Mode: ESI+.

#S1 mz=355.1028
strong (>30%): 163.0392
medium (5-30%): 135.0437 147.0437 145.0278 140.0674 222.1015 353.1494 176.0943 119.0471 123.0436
[M+H]+ of C16H18O9, probably Chlorogenic Acid, O=C(C=Cc1ccc(O)c(O)c1)OC1CC(O)(C(=O)O)CC(O)C1O. Likely class: Cinnamic acids and derivatives. (p = 0.82). RT = 3.1 min.
Candidates for C16H18O9 [M+H]+, with the chance of each: Chlorogenic Acid, O=C(C=Cc1ccc(O)c(O)c1)OC1CC(O)(C(=O)O)CC(O)C1O 0.82; Cryptochlorogenic acid, O=C(C=Cc1ccc(O)c(O)c1)OC1C(O)CC(O)(C(=O)O)CC1O 0.04; other 0.14
Peak assignments: m/z 123.0436 C7H7O2+; m/z 135.0437 C8H7O2+ (piece *C=Cc1ccc(O)c(O)c1); m/z 145.0278 C9H5O2+; m/z 147.0437 C9H7O2+ coumaroyl acylium

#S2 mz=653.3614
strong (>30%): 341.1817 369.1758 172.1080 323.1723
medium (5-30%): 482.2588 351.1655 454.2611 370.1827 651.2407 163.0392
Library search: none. No formula scored well. Small ions: 172.1080 C7H14N3O2+. RT = 3.5 min

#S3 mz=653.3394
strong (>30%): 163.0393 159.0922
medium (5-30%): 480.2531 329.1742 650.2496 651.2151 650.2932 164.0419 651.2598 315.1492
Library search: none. No formula scored well. Small ions: 159.0922 C10H11N2+. RT = 4.1 min

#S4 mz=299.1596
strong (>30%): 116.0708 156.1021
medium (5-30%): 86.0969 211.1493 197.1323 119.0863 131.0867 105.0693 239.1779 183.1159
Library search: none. Candidate ion formulas, none certain: C14H23N2O5+ (score 0.14, explains 39%). Small ions: 156.1021 C8H14NO2+, 116.0708 C5H10NO2+, 105.0693 C8H9+, 86.0969 C5H12N+. RT = 4.2 min

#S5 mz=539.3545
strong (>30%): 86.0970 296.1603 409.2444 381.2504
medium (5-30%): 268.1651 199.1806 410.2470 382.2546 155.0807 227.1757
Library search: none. No formula scored well. Small ions: 86.0970 C5H12N+. RT = 4.5 min

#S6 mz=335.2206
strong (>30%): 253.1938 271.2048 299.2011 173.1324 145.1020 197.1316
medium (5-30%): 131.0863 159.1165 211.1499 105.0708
Ion C20H31O4+, likely [M+H]+ of C20H30O4; structure open. (p = 0.90). RT = 5.0 min.
Peak assignments: m/z 105.0708 C8H9+; m/z 131.0863 C10H11+; m/z 145.1020 C11H13+; m/z 159.1165 C12H15+; m/z 173.1324 C13H17+; m/z 271.2048 C19H27O+ (CH2O2 + H2O lost); m/z 299.2011 C20H27O2+ (2 H2O lost)

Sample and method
Organism or sample type: Coffea arabica
Acquired on: maXis
Preparation in this study: Solid coffee extracted in ethanol-water 19:1, brewed coffee in ethanol-water 9:1 (FoodOmics protocol); sulfadimethoxine internal standard; C18 reverse-phase UHPLC, Bruker maXis Impact HD, ESI positive, MS/MS.
Method: C18 reverse phase UHPLC, maXis Impact HD, ESI positive
Material: brewed liquid coffee
Coffee form: ground
Extract: ethanol-water (9:1)
Latitude and longitude as deposited: 32.87 N, 117.23 W
Project: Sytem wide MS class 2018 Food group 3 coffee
